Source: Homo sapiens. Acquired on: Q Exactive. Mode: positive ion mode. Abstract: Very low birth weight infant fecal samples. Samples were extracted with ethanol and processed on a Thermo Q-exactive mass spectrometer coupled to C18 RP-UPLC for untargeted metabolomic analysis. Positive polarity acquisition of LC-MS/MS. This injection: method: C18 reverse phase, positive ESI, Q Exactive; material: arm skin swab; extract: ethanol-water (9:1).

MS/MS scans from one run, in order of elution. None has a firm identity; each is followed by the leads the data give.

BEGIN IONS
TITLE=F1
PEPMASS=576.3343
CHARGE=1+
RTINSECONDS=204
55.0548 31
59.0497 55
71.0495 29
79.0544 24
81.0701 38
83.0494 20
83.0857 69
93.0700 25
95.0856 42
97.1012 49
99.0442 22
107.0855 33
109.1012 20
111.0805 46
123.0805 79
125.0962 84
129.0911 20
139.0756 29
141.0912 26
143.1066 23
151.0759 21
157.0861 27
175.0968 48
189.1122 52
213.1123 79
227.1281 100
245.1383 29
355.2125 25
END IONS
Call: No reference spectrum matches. Formula candidates: C35H46NO6+, score 0.09. By mass alone: 109.1012 C8H13+, 107.0855 C8H11+, 97.1012 C7H13+, 95.0856 C7H11+, 93.0700 C7H9+, 83.0857 C6H11+, 81.0701 C6H9+, 79.0544 C6H7+, 71.0495 C4H7O+, 59.0497 C3H7O+, 55.0548 C4H7+.

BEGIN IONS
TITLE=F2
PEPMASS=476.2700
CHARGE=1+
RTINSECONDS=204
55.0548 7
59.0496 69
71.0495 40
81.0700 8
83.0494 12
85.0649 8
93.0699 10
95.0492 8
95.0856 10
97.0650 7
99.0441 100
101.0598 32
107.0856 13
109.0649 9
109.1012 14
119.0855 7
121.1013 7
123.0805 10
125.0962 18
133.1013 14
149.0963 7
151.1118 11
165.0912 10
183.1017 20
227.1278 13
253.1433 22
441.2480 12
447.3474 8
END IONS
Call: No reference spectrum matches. No formula scored well. By mass alone: 133.1013 C10H13+, 121.1013 C9H13+, 119.0855 C9H11+, 109.1012 C8H13+, 107.0856 C8H11+, 95.0856 C7H11+, 93.0699 C7H9+, 81.0700 C6H9+, 71.0495 C4H7O+, 59.0496 C3H7O+, 55.0548 C4H7+.

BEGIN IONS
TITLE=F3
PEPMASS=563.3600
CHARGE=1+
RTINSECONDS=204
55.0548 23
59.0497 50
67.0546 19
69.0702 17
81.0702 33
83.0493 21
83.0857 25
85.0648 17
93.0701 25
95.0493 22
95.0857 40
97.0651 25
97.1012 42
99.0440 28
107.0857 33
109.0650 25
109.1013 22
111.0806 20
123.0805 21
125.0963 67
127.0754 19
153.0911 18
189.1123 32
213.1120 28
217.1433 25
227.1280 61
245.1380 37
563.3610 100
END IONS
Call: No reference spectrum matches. Formula candidates: C32H51O8+, score 0.23. By mass alone: 109.1013 C8H13+, 107.0857 C8H11+, 97.1012 C7H13+, 95.0857 C7H11+, 93.0701 C7H9+, 83.0857 C6H11+, 81.0702 C6H9+, 69.0702 C5H9+, 67.0546 C5H7+, 59.0497 C3H7O+, 55.0548 C4H7+.

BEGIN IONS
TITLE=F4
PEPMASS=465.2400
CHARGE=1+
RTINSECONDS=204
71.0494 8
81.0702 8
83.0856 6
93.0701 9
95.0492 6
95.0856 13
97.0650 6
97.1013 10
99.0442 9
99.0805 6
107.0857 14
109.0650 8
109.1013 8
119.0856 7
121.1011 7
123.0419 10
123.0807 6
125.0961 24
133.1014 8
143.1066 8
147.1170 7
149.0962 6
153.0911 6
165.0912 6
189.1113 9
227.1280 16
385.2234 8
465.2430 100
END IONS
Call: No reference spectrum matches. Formula candidates: C27H33N2O5+, score 0.10. By mass alone: 147.1170 C11H15+, 133.1014 C10H13+, 121.1011 C9H13+, 119.0856 C9H11+, 109.1013 C8H13+, 107.0857 C8H11+, 97.1013 C7H13+, 95.0856 C7H11+, 93.0701 C7H9+, 83.0856 C6H11+, 81.0702 C6H9+.

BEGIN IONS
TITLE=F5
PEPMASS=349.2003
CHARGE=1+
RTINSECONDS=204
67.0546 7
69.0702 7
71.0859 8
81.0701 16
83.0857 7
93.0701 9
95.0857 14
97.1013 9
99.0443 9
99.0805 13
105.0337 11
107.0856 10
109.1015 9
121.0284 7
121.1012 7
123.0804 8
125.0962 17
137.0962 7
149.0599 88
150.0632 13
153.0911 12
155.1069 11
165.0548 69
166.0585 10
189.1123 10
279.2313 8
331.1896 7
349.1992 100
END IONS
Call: Ion formula probably C20H29O5+. A better scan would help confirm this.
Assigned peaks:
- 67.0546 = C5H7+
- 69.0702 = C5H9+
- 71.0859 = C5H11+
- 81.0701 = C6H9+
- 83.0857 = C6H11+
- 93.0701 = C7H9+
- 95.0857 = C7H11+
- 97.1013 = C7H13+
- 99.0443 = C5H7O2+
- 99.0805 = C6H11O+
- 105.0337 = C7H5O+
- 107.0856 = C8H11+
- 109.1015 = C8H13+
- 121.0284 = C7H5O2+
- 121.1012 = C9H13+
- 137.0962 = C9H13O+
- 149.0599 = C9H9O2+
- 153.0911 = C9H13O2+
- 155.1069 = C9H15O2+
- 165.0548 = C9H9O3+
- 189.1123 = C9H17O4+
- 331.1896 = C20H27O4+ (loss of H2O)
- 349.1992 = precursor

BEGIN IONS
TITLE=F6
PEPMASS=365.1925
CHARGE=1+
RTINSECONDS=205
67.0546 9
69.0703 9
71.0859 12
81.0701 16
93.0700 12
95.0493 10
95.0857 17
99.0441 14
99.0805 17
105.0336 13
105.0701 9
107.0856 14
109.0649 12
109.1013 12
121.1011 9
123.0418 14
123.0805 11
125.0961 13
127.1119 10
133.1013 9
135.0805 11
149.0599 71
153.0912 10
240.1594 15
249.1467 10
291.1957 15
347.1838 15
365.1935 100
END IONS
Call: Ion formula probably C18H30NaO6+. Another ion of the same compound would help confirm this.
Assigned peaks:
- 67.0546 = C5H7+
- 69.0703 = C5H9+
- 71.0859 = C5H11+
- 81.0701 = C6H9+
- 93.0700 = C7H9+
- 95.0493 = C6H7O+
- 95.0857 = C7H11+
- 99.0441 = C5H7O2+
- 99.0805 = C6H11O+
- 105.0336 = C7H5O+
- 105.0701 = C8H9+
- 107.0856 = C8H11+
- 109.0649 = C7H9O+
- 109.1013 = C8H13+
- 121.1011 = C9H13+
- 123.0418 = C5H8NaO2+
- 127.1119 = C8H15O+
- 133.1013 = C10H13+
- 135.0805 = C9H11O+
- 149.0599 = C9H9O2+
- 153.0912 = C9H13O2+
- 249.1467 = C13H22NaO3+
- 291.1957 = C18H27O3+ (loss of H3NaO3)
- 347.1838 = C18H28NaO5+ (loss of H2O)
- 365.1935 = precursor

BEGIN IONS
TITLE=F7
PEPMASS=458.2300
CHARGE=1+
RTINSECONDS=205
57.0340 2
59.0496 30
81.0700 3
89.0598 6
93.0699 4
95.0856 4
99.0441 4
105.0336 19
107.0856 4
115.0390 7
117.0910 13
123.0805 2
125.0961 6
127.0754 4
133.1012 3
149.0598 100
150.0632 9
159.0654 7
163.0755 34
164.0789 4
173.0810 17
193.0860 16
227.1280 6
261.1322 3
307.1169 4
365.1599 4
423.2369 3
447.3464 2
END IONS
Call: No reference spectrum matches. No formula scored well. By mass alone: 115.0390 C5H7O3+, 89.0598 C4H9O2+, 59.0496 C3H7O+.

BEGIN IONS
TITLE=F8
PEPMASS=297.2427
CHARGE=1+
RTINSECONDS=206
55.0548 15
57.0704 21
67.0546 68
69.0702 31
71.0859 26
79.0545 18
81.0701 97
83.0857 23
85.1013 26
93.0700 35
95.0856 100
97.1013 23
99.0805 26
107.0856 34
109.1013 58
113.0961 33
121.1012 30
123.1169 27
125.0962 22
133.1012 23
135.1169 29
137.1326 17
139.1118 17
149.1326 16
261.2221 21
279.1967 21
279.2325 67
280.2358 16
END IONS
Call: A weak lead: FA 18:1;O2, C18H34O4, [M+H-H2O]+.
Assigned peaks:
- 55.0548 = C4H7+
- 57.0704 = C4H9+
- 67.0546 = C5H7+
- 69.0702 = C5H9+
- 71.0859 = C5H11+
- 79.0545 = C6H7+
- 81.0701 = C6H9+
- 83.0857 = C6H11+
- 85.1013 = C6H13+
- 93.0700 = C7H9+
- 95.0856 = C7H11+
- 97.1013 = C7H13+
- 99.0805 = C6H11O+
- 107.0856 = C8H11+
- 109.1013 = C8H13+
- 113.0961 = C7H13O+
- 121.1012 = C9H13+
- 123.1169 = C9H15+
- 133.1012 = C10H13+
- 135.1169 = C10H15+
- 137.1326 = C10H17+
- 139.1118 = C9H15O+
- 149.1326 = C11H17+
- 261.2221 = C18H29O+ (loss of 2 H2O)
- 279.2325 = C18H31O2+ (loss of H2O)

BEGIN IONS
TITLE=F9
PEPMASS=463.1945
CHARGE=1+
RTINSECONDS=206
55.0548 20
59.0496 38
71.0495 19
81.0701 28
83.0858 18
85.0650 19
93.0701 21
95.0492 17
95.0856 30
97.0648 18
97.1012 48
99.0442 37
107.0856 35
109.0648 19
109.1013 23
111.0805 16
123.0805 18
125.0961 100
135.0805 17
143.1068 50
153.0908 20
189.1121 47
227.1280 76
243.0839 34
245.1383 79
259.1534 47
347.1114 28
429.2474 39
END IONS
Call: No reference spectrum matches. Formula candidates: C24H31O9+, score 0.17; C19H31N2O11+, score 0.11. By mass alone: 109.1013 C8H13+, 107.0856 C8H11+, 97.1012 C7H13+, 95.0856 C7H11+, 93.0701 C7H9+, 83.0858 C6H11+, 81.0701 C6H9+, 71.0495 C4H7O+, 59.0496 C3H7O+, 55.0548 C4H7+.

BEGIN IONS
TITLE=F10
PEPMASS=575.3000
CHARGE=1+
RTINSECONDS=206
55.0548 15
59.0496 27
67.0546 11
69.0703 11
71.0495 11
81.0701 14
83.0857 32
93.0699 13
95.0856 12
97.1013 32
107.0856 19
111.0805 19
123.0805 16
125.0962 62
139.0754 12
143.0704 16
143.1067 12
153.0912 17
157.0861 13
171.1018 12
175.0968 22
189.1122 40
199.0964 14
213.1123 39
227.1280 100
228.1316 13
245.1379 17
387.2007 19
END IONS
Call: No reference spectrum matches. Formula candidates: C35H43O7+, score 0.21. By mass alone: 107.0856 C8H11+, 97.1013 C7H13+, 95.0856 C7H11+, 93.0699 C7H9+, 83.0857 C6H11+, 81.0701 C6H9+, 71.0495 C4H7O+, 69.0703 C5H9+, 67.0546 C5H7+, 59.0496 C3H7O+, 55.0548 C4H7+.

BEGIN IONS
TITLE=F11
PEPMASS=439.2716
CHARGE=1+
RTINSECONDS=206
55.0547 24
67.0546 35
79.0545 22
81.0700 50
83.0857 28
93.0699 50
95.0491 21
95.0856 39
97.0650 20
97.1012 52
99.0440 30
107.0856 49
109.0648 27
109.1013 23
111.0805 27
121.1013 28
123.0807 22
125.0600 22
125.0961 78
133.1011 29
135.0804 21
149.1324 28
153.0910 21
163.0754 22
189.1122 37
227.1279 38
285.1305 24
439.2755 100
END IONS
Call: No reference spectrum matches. Formula candidates: C24H39O7+, score 0.16; C21H43O7S+, score 0.10. By mass alone: 149.1324 C11H17+, 133.1011 C10H13+, 121.1013 C9H13+, 109.1013 C8H13+, 107.0856 C8H11+, 97.1012 C7H13+, 95.0856 C7H11+, 93.0699 C7H9+, 83.0857 C6H11+, 81.0700 C6H9+, 79.0545 C6H7+, 67.0546 C5H7+, 55.0547 C4H7+.

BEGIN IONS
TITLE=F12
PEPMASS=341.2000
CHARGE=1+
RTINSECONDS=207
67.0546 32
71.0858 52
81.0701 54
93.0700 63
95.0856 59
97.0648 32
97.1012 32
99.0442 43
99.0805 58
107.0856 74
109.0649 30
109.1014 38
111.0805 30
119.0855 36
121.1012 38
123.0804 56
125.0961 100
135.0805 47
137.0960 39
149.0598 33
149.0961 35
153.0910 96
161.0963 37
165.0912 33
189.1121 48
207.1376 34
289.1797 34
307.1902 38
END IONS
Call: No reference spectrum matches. No formula scored well. By mass alone: 121.1012 C9H13+, 119.0855 C9H11+, 109.1014 C8H13+, 107.0856 C8H11+, 97.1012 C7H13+, 95.0856 C7H11+, 93.0700 C7H9+, 81.0701 C6H9+, 71.0858 C5H11+, 67.0546 C5H7+.

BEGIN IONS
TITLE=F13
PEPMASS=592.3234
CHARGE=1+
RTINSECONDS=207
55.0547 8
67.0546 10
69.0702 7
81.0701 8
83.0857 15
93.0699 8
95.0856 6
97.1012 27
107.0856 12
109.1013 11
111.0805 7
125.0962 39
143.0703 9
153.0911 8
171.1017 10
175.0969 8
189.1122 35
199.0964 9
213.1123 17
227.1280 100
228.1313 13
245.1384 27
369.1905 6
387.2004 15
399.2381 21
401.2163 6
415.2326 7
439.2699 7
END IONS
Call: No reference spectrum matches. Formula candidates: C28H51NO10P+, score 0.25. By mass alone: 109.1013 C8H13+, 107.0856 C8H11+, 97.1012 C7H13+, 95.0856 C7H11+, 93.0699 C7H9+, 83.0857 C6H11+, 81.0701 C6H9+, 69.0702 C5H9+, 67.0546 C5H7+, 55.0547 C4H7+.

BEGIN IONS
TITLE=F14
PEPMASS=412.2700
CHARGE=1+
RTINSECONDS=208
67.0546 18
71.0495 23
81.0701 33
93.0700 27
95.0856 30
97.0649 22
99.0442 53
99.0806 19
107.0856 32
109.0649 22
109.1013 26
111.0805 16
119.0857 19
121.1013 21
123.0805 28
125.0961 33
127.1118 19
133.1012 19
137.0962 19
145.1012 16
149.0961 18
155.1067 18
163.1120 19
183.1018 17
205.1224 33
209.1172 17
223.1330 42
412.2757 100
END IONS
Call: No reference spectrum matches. Formula candidates: C22H38NO6+, score 0.65. Assuming C22H38NO6+: main product ions: 223.1330 C13H19O3+, 209.1172 C12H17O3+, 205.1224 C13H17O2+, 183.1018 C10H15O3+, 163.1120 C11H15O+, 155.1067 C9H15O2+, 149.0961 C10H13O+, 145.1012 C11H13+, 137.0962 C9H13O+, 133.1012 C10H13+, 127.1118 C8H15O+, 121.1013 C9H13+, 119.0857 C9H11+, 111.0805 C7H11O+, 109.1013 C8H13+, 109.0649 C7H9O+, 107.0856 C8H11+, 99.0806 C6H11O+, 99.0442 C5H7O2+, 97.0649 C6H9O+, 95.0856 C7H11+, 93.0700 C7H9+, 81.0701 C6H9+, 71.0495 C4H7O+, 67.0546 C5H7+.

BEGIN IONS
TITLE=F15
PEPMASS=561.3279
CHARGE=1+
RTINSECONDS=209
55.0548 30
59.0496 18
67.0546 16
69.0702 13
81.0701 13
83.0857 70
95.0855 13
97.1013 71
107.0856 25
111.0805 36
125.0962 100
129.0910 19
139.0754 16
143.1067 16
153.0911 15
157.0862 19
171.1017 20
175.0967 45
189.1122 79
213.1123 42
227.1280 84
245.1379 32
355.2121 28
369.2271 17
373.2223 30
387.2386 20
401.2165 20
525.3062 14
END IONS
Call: Ion formula probably C28H49O11+.
Assigned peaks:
- 55.0548 = C4H7+
- 59.0496 = C3H7O+
- 67.0546 = C5H7+
- 69.0702 = C5H9+
- 81.0701 = C6H9+
- 83.0857 = C6H11+
- 95.0855 = C7H11+
- 97.1013 = C7H13+
- 107.0856 = C8H11+
- 111.0805 = C7H11O+
- 129.0910 = C7H13O2+
- 139.0754 = C8H11O2+
- 143.1067 = C8H15O2+
- 153.0911 = C9H13O2+
- 157.0862 = C8H13O3+
- 171.1017 = C9H15O3+
- 175.0967 = C8H15O4+
- 189.1122 = C9H17O4+
- 213.1123 = C11H17O4+
- 227.1280 = C12H19O4+
- 245.1379 = C12H21O5+
- 355.2121 = C19H31O6+
- 369.2271 = C20H33O6+
- 373.2223 = C19H33O7+
- 387.2386 = C20H35O7+
- 401.2165 = C20H33O8+
- 525.3062 = C28H45O9+ (loss of 2 H2O)

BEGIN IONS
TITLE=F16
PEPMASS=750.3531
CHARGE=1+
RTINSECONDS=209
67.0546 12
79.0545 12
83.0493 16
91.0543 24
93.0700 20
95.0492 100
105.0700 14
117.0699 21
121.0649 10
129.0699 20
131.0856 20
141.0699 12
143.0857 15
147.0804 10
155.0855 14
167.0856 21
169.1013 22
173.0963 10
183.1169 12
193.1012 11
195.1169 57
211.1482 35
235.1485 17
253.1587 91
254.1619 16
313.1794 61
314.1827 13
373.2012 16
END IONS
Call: C34H56NO17+; most likely C34H52O17 as [M+NH4]+. No structure assigned.
Assigned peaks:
- 67.0546 = C5H7+
- 79.0545 = C6H7+
- 83.0493 = C5H7O+
- 91.0543 = C7H7+
- 93.0700 = C7H9+
- 95.0492 = C6H7O+
- 105.0700 = C8H9+
- 117.0699 = C9H9+
- 121.0649 = C8H9O+
- 129.0699 = C10H9+
- 131.0856 = C10H11+
- 141.0699 = C11H9+
- 143.0857 = C11H11+
- 147.0804 = C10H11O+
- 155.0855 = C12H11+
- 167.0856 = C13H11+
- 169.1013 = C13H13+
- 173.0963 = C12H13O+
- 183.1169 = C14H15+
- 193.1012 = C15H13+
- 195.1169 = C15H15+
- 211.1482 = C16H19+
- 235.1485 = C18H19+
- 253.1587 = C18H21O+
- 313.1794 = C20H25O3+
- 373.2012 = C22H29O5+

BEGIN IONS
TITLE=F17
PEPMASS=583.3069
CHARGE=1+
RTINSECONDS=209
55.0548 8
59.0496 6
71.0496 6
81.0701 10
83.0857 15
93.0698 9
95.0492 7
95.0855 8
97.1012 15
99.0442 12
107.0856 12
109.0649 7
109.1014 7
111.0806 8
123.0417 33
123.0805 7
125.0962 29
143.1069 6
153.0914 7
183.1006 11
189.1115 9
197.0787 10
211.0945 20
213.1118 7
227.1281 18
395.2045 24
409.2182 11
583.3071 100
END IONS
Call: Ion formula probably C28H48NaO11+.
Assigned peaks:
- 55.0548 = C4H7+
- 59.0496 = C3H7O+
- 71.0496 = C4H7O+
- 81.0701 = C6H9+
- 83.0857 = C6H11+
- 93.0698 = C7H9+
- 95.0492 = C6H7O+
- 95.0855 = C7H11+
- 97.1012 = C7H13+
- 99.0442 = C5H7O2+
- 107.0856 = C8H11+
- 109.0649 = C7H9O+
- 109.1014 = C8H13+
- 111.0806 = C7H11O+
- 123.0417 = C5H8NaO2+
- 143.1069 = C8H15O2+
- 153.0914 = C9H13O2+
- 183.1006 = C10H15O3+
- 189.1115 = C9H17O4+
- 197.0787 = C8H14NaO4+
- 211.0945 = C9H16NaO4+
- 213.1118 = C11H17O4+
- 227.1281 = C12H19O4+
- 409.2182 = C20H34NaO7+
- 583.3071 = precursor

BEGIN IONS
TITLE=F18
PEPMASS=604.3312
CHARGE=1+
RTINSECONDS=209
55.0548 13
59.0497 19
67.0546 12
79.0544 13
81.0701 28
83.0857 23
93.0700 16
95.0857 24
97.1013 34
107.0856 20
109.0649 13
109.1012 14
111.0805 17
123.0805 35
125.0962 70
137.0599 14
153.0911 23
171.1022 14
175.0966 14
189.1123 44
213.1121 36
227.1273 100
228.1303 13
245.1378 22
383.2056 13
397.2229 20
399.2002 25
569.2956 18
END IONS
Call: C29H50NO12+; most likely C29H46O12 as [M+NH4]+. No structure assigned. A better scan would help confirm this.
Assigned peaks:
- 55.0548 = C4H7+
- 59.0497 = C3H7O+
- 67.0546 = C5H7+
- 79.0544 = C6H7+
- 81.0701 = C6H9+
- 83.0857 = C6H11+
- 93.0700 = C7H9+
- 95.0857 = C7H11+
- 97.1013 = C7H13+
- 107.0856 = C8H11+
- 109.0649 = C7H9O+
- 109.1012 = C8H13+
- 111.0805 = C7H11O+
- 137.0599 = C8H9O2+
- 153.0911 = C9H13O2+
- 171.1022 = C9H15O3+
- 175.0966 = C8H15O4+
- 189.1123 = C9H17O4+
- 213.1121 = C11H17O4+
- 227.1273 = C12H19O4+
- 245.1378 = C12H21O5+
- 383.2056 = C20H31O7+
- 397.2229 = C21H33O7+
- 399.2002 = C20H31O8+
- 569.2956 = C29H45O11+ (loss of H2O + NH3)

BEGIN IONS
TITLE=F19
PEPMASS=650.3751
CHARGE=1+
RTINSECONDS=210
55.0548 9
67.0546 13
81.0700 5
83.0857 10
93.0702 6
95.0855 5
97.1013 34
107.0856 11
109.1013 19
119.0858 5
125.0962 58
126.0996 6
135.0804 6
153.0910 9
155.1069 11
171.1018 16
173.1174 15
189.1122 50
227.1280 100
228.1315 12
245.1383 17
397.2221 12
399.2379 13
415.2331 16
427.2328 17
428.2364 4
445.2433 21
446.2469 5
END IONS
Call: Ion formula probably C31H56NO13+.
Assigned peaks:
- 55.0548 = C4H7+
- 67.0546 = C5H7+
- 81.0700 = C6H9+
- 83.0857 = C6H11+
- 93.0702 = C7H9+
- 95.0855 = C7H11+
- 97.1013 = C7H13+
- 107.0856 = C8H11+
- 109.1013 = C8H13+
- 119.0858 = C9H11+
- 135.0804 = C9H11O+
- 153.0910 = C9H13O2+
- 155.1069 = C9H15O2+
- 171.1018 = C9H15O3+
- 173.1174 = C9H17O3+
- 189.1122 = C9H17O4+
- 227.1280 = C12H19O4+
- 245.1383 = C12H21O5+
- 397.2221 = C21H33O7+
- 399.2379 = C21H35O7+
- 415.2331 = C21H35O8+
- 427.2328 = C22H35O8+
- 445.2433 = C22H37O9+
